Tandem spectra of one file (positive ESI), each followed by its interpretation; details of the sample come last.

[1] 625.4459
55.0551 0.33 = C4H7+; 67.0550 0.76 = C5H7+; 69.0705 0.33 = C5H9+; 79.0549 0.59 = C6H7+; 81.0705 0.75 = C6H9+; 83.0862 0.17 = C6H11+; 91.0548 0.51 = C7H7+; 93.0704 0.51 = C7H9+; 95.0860 0.46 = C7H11+; 105.0703 0.44 = C8H9+; 107.0858 0.35 = C8H11+; 109.1017 0.25 = C8H13+; 117.0702 0.20 = C9H9+; 119.0858 0.36 = C9H11+; 121.1015 0.17 = C9H13+; 129.0701 0.16 = C10H9+; 131.0857 0.35 = C10H11+; 133.1013 0.27 = C10H13+; 143.0856 0.23 = C11H11+; 145.1011 0.30 = C11H13+; 147.1170 0.18 = C11H15+; 155.0856 0.18 = C12H11+; 157.1012 0.18 = C12H13+; 159.1169 0.23 = C12H15+; 171.1169 0.22 = C13H15+; 183.1170 0.18 = C14H15+; 607.4351 0.47 = C39H59O5+ loss of H2O; 625.4460 1.00 = precursor
Ion formula probably C39H61O6+. Energy setting: 27.5.

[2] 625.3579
55.0550 0.27 = C4H7+; 57.0343 0.14 = C3H5O+; 67.0550 0.79 = C5H7+; 69.0343 0.17 = C4H5O+; 69.0706 0.25 = C5H9+; 79.0548 0.49 = C6H7+; 81.0341 0.44 = C5H5O+; 81.0705 1.00 = C6H9+; 83.0497 0.33 = C5H7O+; 83.0861 0.17 = C6H11+; 91.0547 0.34 = C7H7+; 93.0703 0.80 = C7H9+; 95.0860 0.31 = C7H11+; 97.0652 0.17 = C6H9O+; 105.0701 0.19 = C8H9+; 107.0859 0.37 = C8H11+; 117.0700 0.12 = C9H9+; 121.1013 0.23 = C9H13+; 129.0545 0.13 = C6H9O3+; 131.0855 0.16 = C10H11+; 133.1012 0.16 = C10H13+; 149.1326 0.35 = C11H17+; 159.1170 0.19 = C12H15+; 195.1380 0.20 = C12H19O2+; 269.1746 0.50 = C15H25O4+; 413.2159 0.15 = C19H31N3O7+•; 463.3055 0.98 = C27H43O6+; 607.3479 0.26 = C34H47N4O6+ loss of H2O
Ion formula probably C34H49N4O7+. The call may need more than this one scan. Energy setting: 27.5.

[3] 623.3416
55.0550 0.28 = C4H7+; 67.0549 0.63 = C5H7+; 69.0342 0.19 = C4H5O+; 69.0706 0.20 = C5H9+; 79.0549 0.44 = C6H7+; 81.0341 0.98 = C5H5O+; 81.0705 0.77 = C6H9+; 83.0497 0.24 = C5H7O+; 83.0861 0.24 = C6H11+; 85.0289 0.17 = C4H5O2+; 91.0547 0.35 = C7H7+; 93.0703 0.52 = C7H9+; 95.0495 0.26 = C6H7O+; 95.0859 0.22 = C7H11+; 97.0288 0.21 = C5H5O2+; 105.0701 0.25 = C8H9+; 107.0857 0.28 = C8H11+; 109.0285 0.18 = C6H5O2+; 111.0444 0.17 = C6H7O2+; 119.0857 0.15 = C9H11+; 121.1012 0.17 = C9H13+; 131.0853 0.15 = C10H11+; 149.1323 0.18 = C11H17+; 193.1223 0.32 = C12H17O2+; 211.1327 0.57 = C12H19O3+; 461.2883 0.19; 479.2986 0.17; 623.3417 1.00 = precursor
Ion formula probably C33H51O11+. Energy setting: 27.5.

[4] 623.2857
391.1910 0.02; 403.1943 0.02 = C29H25NO+•; 405.2118 0.02; 417.2176 0.02 = C26H29N2O3+; 419.2263 0.04; 430.1722 0.02 = C34H22+•; 431.1802 0.03 = C34H23+; 433.2016 0.06; 443.1794 0.02; 444.1895 0.02; 445.1985 0.04; 446.2106 0.03; 447.2182 0.05; 448.2262 0.01; 458.2083 0.05 = C27H28N3O4+; 459.2166 0.05 = C29H31O5+; 460.2270 0.04 = C32H30NO2+; 463.2135 0.02 = C29H27N4O2+; 473.2354 0.02 = C33H31NO2+•; 477.2299 0.02; 518.2303 0.05 = C29H32N3O6+; 521.2204 0.01 = C33H31NO5+•; 533.2546 0.08 = C33H33N4O3+ loss of C3H6O3; 535.2688 0.01; 545.2561 0.03 = C34H33N4O3+ loss of C2H6O3; 563.2660 0.06 = C34H35N4O4+ loss of C2H4O2; 605.2754 0.09 = C36H37N4O5+ loss of H2O; 623.2859 1.00 = precursor
Ion formula probably C36H39N4O6+. Energy setting: 27.5.

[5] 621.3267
55.0551 0.20 = C4H7+; 67.0550 0.33 = C5H7+; 69.0341 0.13 = C4H5O+; 79.0549 0.31 = C6H7+; 81.0341 1.00 = C5H5O+; 81.0705 0.33 = C6H9+; 83.0497 0.17 = C5H7O+; 83.0862 0.20 = C6H11+; 85.0290 0.19 = C4H5O2+; 91.0547 0.40 = C7H7+; 93.0704 0.25 = C7H9+; 95.0496 0.42 = C6H7O+; 95.0860 0.13 = C7H11+; 97.0289 0.15 = C5H5O2+; 105.0701 0.28 = C8H9+; 109.0287 0.24 = C6H5O2+; 111.0443 0.13 = C6H7O2+; 119.0857 0.23 = C9H11+; 129.0698 0.14 = C10H9+; 131.0856 0.16 = C10H11+; 147.1168 0.17 = C11H15+; 157.1011 0.14 = C12H13+; 175.1117 0.12 = C12H15O+; 193.1222 0.40 = C12H17O2+; 211.1328 0.41 = C12H19O3+; 267.1594 0.14 = C15H23O4+; 301.1429 0.14 = C18H21O4+; 621.3264 0.58 = precursor
Ion formula probably C33H49O11+. Energy setting: 27.5.

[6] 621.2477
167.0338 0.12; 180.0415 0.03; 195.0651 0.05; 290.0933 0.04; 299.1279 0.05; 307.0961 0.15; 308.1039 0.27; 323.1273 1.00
Ranked ion formulas (unconfirmed): C38H37O8+ (score 0.77, explains 95%). If right, neutral C38H36O8, [M+H]+. Assuming C38H37O8+: assigned ions: 323.1273 C20H19O4+, 307.0961 C19H15O4+, 299.1279 C18H19O4+, 195.0651 C10H11O4+, 167.0338 C8H7O4+. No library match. Energy setting: 27.5.

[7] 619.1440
55.0551 0.24 = C4H7+; 83.0497 1.00 = C5H7O+; 95.0496 0.09 = C6H7O+; 111.0443 0.47 = C6H7O2+; 119.0493 0.14 = C8H7O+; 123.0442 0.21 = C7H7O2+; 137.0234 0.08 = C7H5O3+; 147.0440 0.10 = C9H7O2+; 153.0182 0.08 = C7H5O4+; 165.0549 0.08 = C9H9O3+; 217.0496 0.08 = C12H9O4+; 245.0441 0.08 = C13H9O5+; 301.0340 0.18 = C15H9O7+; 302.0419 0.09; 303.0496 0.17 = C15H11O7+; 314.0419 0.08; 315.0497 0.26 = C16H11O7+; 394.0683 0.14 = C21H14O8+•; 395.0758 0.16 = C21H15O8+; 421.0908 0.12 = C23H17O8+; 479.0974 0.09 = C25H19O10+; 489.1174 0.07 = C27H21O9+; 513.1172 0.08 = C29H21O9+; 521.1076 0.09 = C27H21O11+ loss of C5H6O2; 535.1257 0.19; 559.1234 0.36 = C30H23O11+ loss of C2H4O2; 577.1341 0.21 = C30H25O12+ loss of C2H2O; 601.1334 0.19 = C32H25O12+ loss of H2O
Ion formula probably C32H27O13+. Energy setting: 27.5.

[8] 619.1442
55.0551 0.28 = C4H7+; 83.0497 1.00 = C5H7O+; 91.0547 0.07 = C7H7+; 95.0496 0.13 = C6H7O+; 111.0444 0.57 = C6H7O2+; 119.0494 0.17 = C8H7O+; 123.0442 0.24 = C7H7O2+; 137.0233 0.11 = C7H5O3+; 147.0439 0.12 = C9H7O2+; 165.0548 0.08 = C9H9O3+; 245.0449 0.08 = C13H9O5+; 273.0394 0.08 = C14H9O6+; 301.0340 0.18 = C15H9O7+; 302.0419 0.11 = C15H10O7+•; 303.0495 0.19 = C15H11O7+; 314.0421 0.09; 315.0497 0.33 = C16H11O7+; 394.0680 0.15 = C21H14O8+•; 395.0759 0.17 = C21H15O8+; 421.0921 0.09 = C23H17O8+; 479.0965 0.07 = C25H19O10+; 489.1182 0.10 = C27H21O9+; 517.1133 0.08 = C28H21O10+; 521.1076 0.12 = C27H21O11+ loss of C5H6O2; 535.1263 0.19; 559.1232 0.37 = C30H23O11+ loss of C2H4O2; 577.1338 0.24 = C30H25O12+ loss of C2H2O; 601.1340 0.25 = C32H25O12+ loss of H2O
Ion formula probably C32H27O13+. Energy setting: 27.5.

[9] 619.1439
55.0550 0.29 = C4H7+; 83.0497 1.00 = C5H7O+; 95.0496 0.13 = C6H7O+; 111.0443 0.58 = C6H7O2+; 119.0493 0.17 = C8H7O+; 123.0442 0.24 = C7H7O2+; 137.0232 0.11 = C7H5O3+; 147.0438 0.12 = C9H7O2+; 165.0547 0.09 = C9H9O3+; 245.0441 0.09 = C13H9O5+; 273.0389 0.10 = C14H9O6+; 301.0337 0.18 = C15H9O7+; 302.0418 0.11 = C15H10O7+•; 303.0493 0.22 = C15H11O7+; 314.0416 0.10 = C16H10O7+•; 315.0495 0.35 = C16H11O7+; 329.0287 0.08 = C16H9O8+; 371.0771 0.08 = C19H15O8+; 394.0680 0.15 = C21H14O8+•; 395.0756 0.17 = C21H15O8+; 421.0907 0.09; 489.1180 0.09 = C27H21O9+; 517.1127 0.08 = C28H21O10+; 521.1075 0.11 = C27H21O11+ loss of C5H6O2; 535.1255 0.22; 559.1231 0.36 = C30H23O11+ loss of C2H4O2; 577.1339 0.24 = C30H25O12+ loss of C2H2O; 601.1330 0.25 = C32H25O12+ loss of H2O
Ion formula probably C32H27O13+. Energy setting: 27.5.

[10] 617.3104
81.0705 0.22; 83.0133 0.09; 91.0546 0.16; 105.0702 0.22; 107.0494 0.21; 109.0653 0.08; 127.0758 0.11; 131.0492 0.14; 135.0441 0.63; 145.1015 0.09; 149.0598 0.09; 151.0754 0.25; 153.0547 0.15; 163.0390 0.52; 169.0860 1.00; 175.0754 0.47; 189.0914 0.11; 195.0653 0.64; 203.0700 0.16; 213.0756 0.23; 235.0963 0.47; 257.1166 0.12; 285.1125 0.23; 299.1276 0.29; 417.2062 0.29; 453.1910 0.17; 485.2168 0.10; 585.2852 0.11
Losses from the precursor: CH4O to 585.2852. Ranked ion formulas (unconfirmed): C37H45O8+ (score 0.70, explains 92%). If right, neutral C37H44O8, [M+H]+. Assuming C37H45O8+: main product ions: 585.2852 C36H41O7+, 485.2168 C27H33O8+, 453.1910 C26H29O7+, 417.2062 C27H29O4+, 299.1276 C18H19O4+, 285.1125 C17H17O4+, 257.1166 C16H17O3+, 235.0963 C13H15O4+, 213.0756 C10H13O5+, 203.0700 C12H11O3+, 195.0653 C10H11O4+, 189.0914 C12H13O2+, 175.0754 C11H11O2+, 169.0860 C9H13O3+, 163.0390 C9H7O3+, 153.0547 C8H9O3+, 151.0754 C9H11O2+, 149.0598 C9H9O2+, 145.1015 C11H13+, 135.0441 C8H7O2+, 131.0492 C9H7O+, 127.0758 C7H11O2+, 109.0653 C7H9O+, 107.0494 C7H7O+, 105.0702 C8H9+, 91.0546 C7H7+, 83.0133 C4H3O2+, 81.0705 C6H9+. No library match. Energy setting: 27.5.

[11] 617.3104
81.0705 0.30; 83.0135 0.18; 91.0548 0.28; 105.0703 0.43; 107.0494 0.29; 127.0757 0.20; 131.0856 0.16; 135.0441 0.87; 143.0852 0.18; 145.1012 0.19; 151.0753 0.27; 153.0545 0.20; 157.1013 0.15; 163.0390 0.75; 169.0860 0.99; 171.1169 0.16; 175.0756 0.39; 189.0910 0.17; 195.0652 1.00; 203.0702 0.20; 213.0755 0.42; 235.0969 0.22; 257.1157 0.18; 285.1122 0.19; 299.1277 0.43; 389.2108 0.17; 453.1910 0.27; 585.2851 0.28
Losses from the precursor: CH4O to 585.2851. Ranked ion formulas (unconfirmed): C37H45O8+ (score 0.68, explains 91%). If right, neutral C37H44O8, [M+H]+. Assuming C37H45O8+: fragments: 585.2851 C36H41O7+, 453.1910 C26H29O7+, 389.2108 C26H29O3+, 299.1277 C18H19O4+, 285.1122 C17H17O4+, 235.0969 C13H15O4+, 213.0755 C10H13O5+, 203.0702 C12H11O3+, 195.0652 C10H11O4+, 189.0910 C12H13O2+, 175.0756 C11H11O2+, 171.1169 C13H15+, 169.0860 C9H13O3+, 163.0390 C9H7O3+, 157.1013 C12H13+, 153.0545 C8H9O3+, 151.0753 C9H11O2+, 145.1012 C11H13+, 143.0852 C11H11+, 135.0441 C8H7O2+, 131.0856 C10H11+, 127.0757 C7H11O2+, 107.0494 C7H7O+, 105.0703 C8H9+, 91.0548 C7H7+, 83.0135 C4H3O2+, 81.0705 C6H9+. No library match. Energy setting: 27.5.

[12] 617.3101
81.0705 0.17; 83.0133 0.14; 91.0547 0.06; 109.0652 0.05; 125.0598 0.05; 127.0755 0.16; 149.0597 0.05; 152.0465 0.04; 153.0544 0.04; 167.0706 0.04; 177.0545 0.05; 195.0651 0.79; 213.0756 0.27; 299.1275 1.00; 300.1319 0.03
Ranked ion formulas (unconfirmed): C37H45O8+ (score 0.61, explains 79%). If right, neutral C37H44O8, [M+H]+. Assuming C37H45O8+: fragments: 299.1275 C18H19O4+, 213.0756 C10H13O5+, 195.0651 C10H11O4+, 177.0545 C10H9O3+, 153.0544 C8H9O3+, 149.0597 C9H9O2+, 127.0755 C7H11O2+, 125.0598 C7H9O2+, 109.0652 C7H9O+, 91.0547 C7H7+, 83.0133 C4H3O2+, 81.0705 C6H9+. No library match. Energy setting: 27.5.

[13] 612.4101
55.0551 0.07 = C4H7+; 57.0343 0.06 = C3H5O+; 67.0550 0.21 = C5H7+; 69.0706 0.09 = C5H9+; 79.0549 0.15 = C6H7+; 81.0341 0.16 = C5H5O+; 81.0705 0.23 = C6H9+; 83.0497 0.09 = C5H7O+; 83.0862 0.07 = C6H11+; 91.0546 0.21 = C7H7+; 93.0703 0.14 = C7H9+; 95.0496 0.12 = C6H7O+; 95.0859 0.09 = C7H11+; 103.0546 0.35 = C8H7+; 105.0703 0.13 = C8H9+; 107.0859 0.09 = C8H11+; 119.0856 0.10 = C9H11+; 121.1016 0.06 = C9H13+; 129.0699 0.06 = C10H9+; 131.0491 1.00 = C9H7O+; 131.0860 0.06 = C10H11+; 133.1011 0.07 = C10H13+; 193.1222 0.14 = C12H17O2+; 195.0653 0.07 = C10H11O4+; 211.1329 0.15 = C12H19O3+; 275.2010 0.07 = C18H27O2+; 285.1691 0.11 = C15H25O5+; 479.3000 0.14 = C27H43O7+
Ion formula probably C33H58NO9+. Energy setting: 27.5.

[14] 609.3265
55.0551 0.21 = C4H7+; 67.0550 0.62 = C5H7+; 69.0343 0.18 = C4H5O+; 69.0706 0.16 = C5H9+; 79.0548 0.52 = C6H7+; 81.0341 1.00 = C5H5O+; 81.0705 0.42 = C6H9+; 83.0497 0.23 = C5H7O+; 83.0862 0.18 = C6H11+; 85.0291 0.18 = C4H5O2+; 91.0547 0.42 = C7H7+; 93.0704 0.52 = C7H9+; 95.0496 0.25 = C6H7O+; 97.0290 0.17 = C5H5O2+; 105.0702 0.24 = C8H9+; 107.0858 0.29 = C8H11+; 109.0287 0.17 = C6H5O2+; 111.0445 0.17 = C6H7O2+; 119.0857 0.19 = C9H11+; 121.1013 0.16 = C9H13+; 127.0390 0.14 = C6H7O3+; 135.1168 0.33 = C10H15+; 147.1166 0.14 = C11H15+; 193.1223 0.36 = C12H17O2+; 211.1326 0.51 = C12H19O3+; 447.2744 0.22 = C26H39O6+; 465.2837 0.18 = C26H41O7+; 609.3268 0.83 = precursor
Ion formula probably C32H49O11+. Energy setting: 27.5.

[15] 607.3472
55.0551 0.21 = C4H7+; 67.0550 0.69 = C5H7+; 69.0343 0.17 = C4H5O+; 69.0706 0.24 = C5H9+; 79.0549 0.48 = C6H7+; 81.0341 0.62 = C5H5O+; 81.0705 0.90 = C6H9+; 83.0497 0.18 = C5H7O+; 83.0862 0.14 = C6H11+; 91.0547 0.33 = C7H7+; 93.0704 0.59 = C7H9+; 95.0496 0.12 = C6H7O+; 95.0860 0.25 = C7H11+; 97.0289 0.11 = C5H5O2+; 105.0702 0.18 = C8H9+; 107.0859 0.33 = C8H11+; 117.0701 0.14 = C9H9+; 121.1013 0.18 = C9H13+; 131.0857 0.12 = C10H11+; 133.1013 0.12 = C10H13+; 149.1324 0.27 = C11H17+; 159.1169 0.14 = C12H15+; 195.1379 0.22 = C12H19O2+; 269.1751 0.13 = C15H25O4+; 339.1805 0.16 = C18H27O6+; 395.2065 0.12 = C21H31O7+; 463.3041 0.13; 607.3476 1.00 = precursor
Ion formula probably C33H51O10+. Energy setting: 27.5.

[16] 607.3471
55.0550 0.23 = C4H7+; 67.0550 0.70 = C5H7+; 69.0342 0.21 = C4H5O+; 69.0706 0.23 = C5H9+; 79.0548 0.52 = C6H7+; 81.0341 0.74 = C5H5O+; 81.0705 1.00 = C6H9+; 83.0497 0.19 = C5H7O+; 83.0861 0.17 = C6H11+; 91.0547 0.34 = C7H7+; 93.0703 0.61 = C7H9+; 95.0497 0.14 = C6H7O+; 95.0859 0.29 = C7H11+; 97.0287 0.13 = C5H5O2+; 105.0701 0.23 = C8H9+; 107.0859 0.32 = C8H11+; 109.0287 0.13 = C6H5O2+; 121.1013 0.18 = C9H13+; 131.0855 0.14 = C10H11+; 133.1012 0.15 = C10H13+; 147.1170 0.13 = C11H15+; 149.1324 0.26 = C11H17+; 159.1169 0.15 = C12H15+; 195.1378 0.24 = C12H19O2+; 269.1746 0.13 = C15H25O4+; 339.1801 0.16 = C18H27O6+; 463.3039 0.16; 607.3469 0.96 = precursor
Ion formula probably C33H51O10+. Energy setting: 27.5.

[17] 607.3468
55.0550 0.19 = C4H7+; 67.0549 0.64 = C5H7+; 69.0342 0.22 = C4H5O+; 69.0706 0.23 = C5H9+; 79.0548 0.48 = C6H7+; 81.0341 0.75 = C5H5O+; 81.0704 1.00 = C6H9+; 83.0497 0.17 = C5H7O+; 83.0861 0.14 = C6H11+; 91.0547 0.38 = C7H7+; 93.0703 0.61 = C7H9+; 95.0497 0.13 = C6H7O+; 95.0860 0.27 = C7H11+; 105.0702 0.24 = C8H9+; 107.0858 0.32 = C8H11+; 109.0287 0.15 = C6H5O2+; 117.0701 0.12 = C9H9+; 121.1012 0.17 = C9H13+; 131.0854 0.18 = C10H11+; 133.1011 0.15 = C10H13+; 147.1167 0.12 = C11H15+; 149.1325 0.27 = C11H17+; 159.1167 0.15 = C12H15+; 195.1377 0.23 = C12H19O2+; 269.1746 0.14 = C15H25O4+; 339.1799 0.14 = C18H27O6+; 395.2067 0.15 = C21H31O7+; 607.3469 0.90 = precursor
Ion formula probably C33H51O10+. Energy setting: 27.5.

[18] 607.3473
55.0551 0.23 = C4H7+; 67.0550 0.63 = C5H7+; 69.0343 0.18 = C4H5O+; 69.0706 0.19 = C5H9+; 79.0549 0.44 = C6H7+; 81.0341 0.67 = C5H5O+; 81.0705 0.82 = C6H9+; 83.0498 0.13 = C5H7O+; 83.0862 0.12 = C6H11+; 91.0547 0.35 = C7H7+; 93.0704 0.53 = C7H9+; 95.0860 0.24 = C7H11+; 105.0703 0.22 = C8H9+; 107.0859 0.30 = C8H11+; 109.0287 0.12 = C6H5O2+; 117.0702 0.11 = C9H9+; 121.1014 0.15 = C9H13+; 131.0855 0.16 = C10H11+; 133.1013 0.12 = C10H13+; 147.1167 0.12 = C11H15+; 149.1326 0.21 = C11H17+; 159.1170 0.13 = C12H15+; 195.1379 0.22 = C12H19O2+; 269.1744 0.12 = C15H25O4+; 339.1802 0.14 = C18H27O6+; 395.2061 0.12 = C21H31O7+; 463.3053 0.14 = C27H43O6+; 607.3472 1.00 = precursor
Ion formula probably C33H51O10+. Energy setting: 27.5.

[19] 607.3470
55.0550 0.23 = C4H7+; 67.0550 0.68 = C5H7+; 69.0342 0.23 = C4H5O+; 69.0706 0.25 = C5H9+; 79.0549 0.53 = C6H7+; 81.0341 0.75 = C5H5O+; 81.0705 1.00 = C6H9+; 83.0498 0.15 = C5H7O+; 83.0862 0.15 = C6H11+; 91.0547 0.40 = C7H7+; 93.0704 0.66 = C7H9+; 95.0496 0.13 = C6H7O+; 95.0860 0.26 = C7H11+; 105.0701 0.17 = C8H9+; 107.0859 0.33 = C8H11+; 109.0288 0.14 = C6H5O2+; 117.0701 0.14 = C9H9+; 119.0859 0.13 = C9H11+; 121.1013 0.18 = C9H13+; 131.0856 0.18 = C10H11+; 133.1010 0.14 = C10H13+; 149.1322 0.24 = C11H17+; 159.1169 0.15 = C12H15+; 195.1380 0.27 = C12H19O2+; 269.1745 0.13 = C15H25O4+; 395.2069 0.19 = C21H31O7+; 463.3036 0.13; 607.3473 0.89 = precursor
Ion formula probably C33H51O10+. Energy setting: 27.5.

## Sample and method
Source given for the study: Morella rubra
Mass spectrometer: Q Exactive
Project: Reference metabolome of Morella rubra, several tissues, redundant spectra removed
